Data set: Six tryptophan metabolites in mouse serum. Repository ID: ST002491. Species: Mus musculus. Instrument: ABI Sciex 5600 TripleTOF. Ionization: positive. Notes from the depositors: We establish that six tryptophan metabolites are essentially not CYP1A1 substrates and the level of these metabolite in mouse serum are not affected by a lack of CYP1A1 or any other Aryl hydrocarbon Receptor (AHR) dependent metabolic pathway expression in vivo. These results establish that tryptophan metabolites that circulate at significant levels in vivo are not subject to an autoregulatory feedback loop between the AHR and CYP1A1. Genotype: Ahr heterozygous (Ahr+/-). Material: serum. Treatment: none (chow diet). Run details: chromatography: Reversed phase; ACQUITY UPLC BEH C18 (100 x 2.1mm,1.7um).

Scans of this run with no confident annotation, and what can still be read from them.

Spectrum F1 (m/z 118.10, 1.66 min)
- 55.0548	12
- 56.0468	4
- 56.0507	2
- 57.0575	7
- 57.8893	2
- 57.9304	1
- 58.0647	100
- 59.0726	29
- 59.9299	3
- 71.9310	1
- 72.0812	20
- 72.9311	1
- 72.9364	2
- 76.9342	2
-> Unknown.

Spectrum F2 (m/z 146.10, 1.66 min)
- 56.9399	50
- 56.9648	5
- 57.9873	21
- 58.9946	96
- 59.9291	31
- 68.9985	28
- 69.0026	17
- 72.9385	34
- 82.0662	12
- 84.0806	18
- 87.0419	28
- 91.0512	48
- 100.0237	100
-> Likely inorganic or metal-containing ion. This scan alone may not settle the call.

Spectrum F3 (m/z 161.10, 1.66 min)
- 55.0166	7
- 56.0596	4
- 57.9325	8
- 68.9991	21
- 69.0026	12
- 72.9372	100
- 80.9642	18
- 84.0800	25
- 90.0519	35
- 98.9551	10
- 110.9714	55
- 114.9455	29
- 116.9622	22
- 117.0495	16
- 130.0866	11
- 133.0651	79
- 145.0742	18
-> Likely inorganic or metal-containing ion. This scan alone may not settle the call.

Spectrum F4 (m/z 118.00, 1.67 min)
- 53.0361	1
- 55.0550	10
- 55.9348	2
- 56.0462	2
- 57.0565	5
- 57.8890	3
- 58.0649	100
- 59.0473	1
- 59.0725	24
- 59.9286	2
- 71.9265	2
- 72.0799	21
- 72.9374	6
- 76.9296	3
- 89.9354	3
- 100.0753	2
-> Likely inorganic or metal-containing ion. This scan alone may not settle the call.

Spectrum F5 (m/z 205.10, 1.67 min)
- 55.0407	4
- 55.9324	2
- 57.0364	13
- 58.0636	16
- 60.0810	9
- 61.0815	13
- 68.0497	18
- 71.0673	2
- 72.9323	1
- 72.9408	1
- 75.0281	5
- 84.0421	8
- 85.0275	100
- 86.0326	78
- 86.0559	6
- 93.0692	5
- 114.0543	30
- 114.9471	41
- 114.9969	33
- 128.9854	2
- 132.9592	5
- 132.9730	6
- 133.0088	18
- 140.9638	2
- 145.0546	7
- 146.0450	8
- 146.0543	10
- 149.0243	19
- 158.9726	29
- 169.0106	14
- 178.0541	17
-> Likely inorganic or metal-containing ion. This scan alone may not settle the call.

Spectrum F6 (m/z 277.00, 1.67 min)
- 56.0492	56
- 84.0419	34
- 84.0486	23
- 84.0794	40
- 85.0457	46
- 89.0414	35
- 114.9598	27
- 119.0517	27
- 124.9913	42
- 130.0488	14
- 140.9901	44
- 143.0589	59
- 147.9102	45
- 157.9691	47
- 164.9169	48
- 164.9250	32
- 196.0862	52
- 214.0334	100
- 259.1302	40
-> Likely inorganic or metal-containing ion. This scan alone may not settle the call.

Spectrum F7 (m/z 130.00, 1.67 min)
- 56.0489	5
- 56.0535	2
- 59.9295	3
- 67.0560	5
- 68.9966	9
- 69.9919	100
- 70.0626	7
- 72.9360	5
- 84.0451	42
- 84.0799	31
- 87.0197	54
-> Likely inorganic or metal-containing ion. This scan alone may not settle the call.

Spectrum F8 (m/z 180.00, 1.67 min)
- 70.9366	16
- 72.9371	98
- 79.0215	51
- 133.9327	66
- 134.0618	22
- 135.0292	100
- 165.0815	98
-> Likely inorganic or metal-containing ion. This scan alone may not settle the call.

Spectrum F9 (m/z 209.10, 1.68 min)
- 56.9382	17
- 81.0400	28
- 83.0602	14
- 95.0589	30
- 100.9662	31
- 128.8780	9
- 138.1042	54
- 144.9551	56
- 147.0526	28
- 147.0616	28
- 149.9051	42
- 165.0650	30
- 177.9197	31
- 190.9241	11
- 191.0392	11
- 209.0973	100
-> Likely inorganic or metal-containing ion. This scan alone may not settle the call.

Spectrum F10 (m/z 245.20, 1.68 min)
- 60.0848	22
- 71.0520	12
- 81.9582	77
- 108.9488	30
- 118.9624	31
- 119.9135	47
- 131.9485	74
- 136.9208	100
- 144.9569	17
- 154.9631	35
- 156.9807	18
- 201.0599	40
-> Likely inorganic or metal-containing ion. This scan alone may not settle the call.

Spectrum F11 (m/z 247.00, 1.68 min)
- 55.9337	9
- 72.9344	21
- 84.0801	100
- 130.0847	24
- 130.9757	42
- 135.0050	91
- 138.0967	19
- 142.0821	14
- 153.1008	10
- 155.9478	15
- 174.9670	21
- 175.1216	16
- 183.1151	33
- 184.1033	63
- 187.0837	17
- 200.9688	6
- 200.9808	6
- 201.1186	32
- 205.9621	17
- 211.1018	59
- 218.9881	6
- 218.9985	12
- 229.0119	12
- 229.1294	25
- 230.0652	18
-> Likely inorganic or metal-containing ion. This scan alone may not settle the call.

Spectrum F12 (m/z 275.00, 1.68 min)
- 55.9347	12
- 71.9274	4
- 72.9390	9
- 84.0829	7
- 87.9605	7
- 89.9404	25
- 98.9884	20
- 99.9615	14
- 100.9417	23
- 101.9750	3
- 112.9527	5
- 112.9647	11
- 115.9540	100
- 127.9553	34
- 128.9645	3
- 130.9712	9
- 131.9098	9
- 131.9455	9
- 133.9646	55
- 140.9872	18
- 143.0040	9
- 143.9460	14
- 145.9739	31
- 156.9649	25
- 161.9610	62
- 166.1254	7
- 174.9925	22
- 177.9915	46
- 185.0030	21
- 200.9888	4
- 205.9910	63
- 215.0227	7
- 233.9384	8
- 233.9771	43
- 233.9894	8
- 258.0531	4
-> Likely inorganic or metal-containing ion. This scan alone may not settle the call.

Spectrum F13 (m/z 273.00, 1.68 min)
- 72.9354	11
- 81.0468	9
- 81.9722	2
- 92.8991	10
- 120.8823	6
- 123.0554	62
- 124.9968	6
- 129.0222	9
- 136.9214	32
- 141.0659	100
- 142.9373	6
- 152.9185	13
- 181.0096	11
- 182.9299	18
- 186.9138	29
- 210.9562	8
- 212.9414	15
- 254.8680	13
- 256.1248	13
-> Likely inorganic or metal-containing ion. This scan alone may not settle the call.

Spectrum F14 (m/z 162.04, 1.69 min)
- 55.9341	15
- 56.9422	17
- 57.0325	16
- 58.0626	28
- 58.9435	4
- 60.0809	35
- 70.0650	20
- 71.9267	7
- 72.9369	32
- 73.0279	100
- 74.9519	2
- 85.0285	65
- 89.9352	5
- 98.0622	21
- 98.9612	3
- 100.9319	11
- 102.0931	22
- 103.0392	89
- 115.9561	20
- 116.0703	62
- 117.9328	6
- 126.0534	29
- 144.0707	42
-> Small ions: 103.0392 C4H7O3+, 85.0285 C4H5O2+, 73.0279 C3H5O2+. Often a marker: 85.0285 (the acylcarnitine marker); isomers are possible.

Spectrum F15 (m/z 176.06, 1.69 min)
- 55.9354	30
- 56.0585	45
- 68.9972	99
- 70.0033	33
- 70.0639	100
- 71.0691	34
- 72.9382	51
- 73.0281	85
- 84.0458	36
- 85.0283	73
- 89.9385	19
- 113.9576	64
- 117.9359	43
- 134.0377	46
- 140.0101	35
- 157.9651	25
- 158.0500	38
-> Likely inorganic or metal-containing ion. This scan alone may not settle the call.
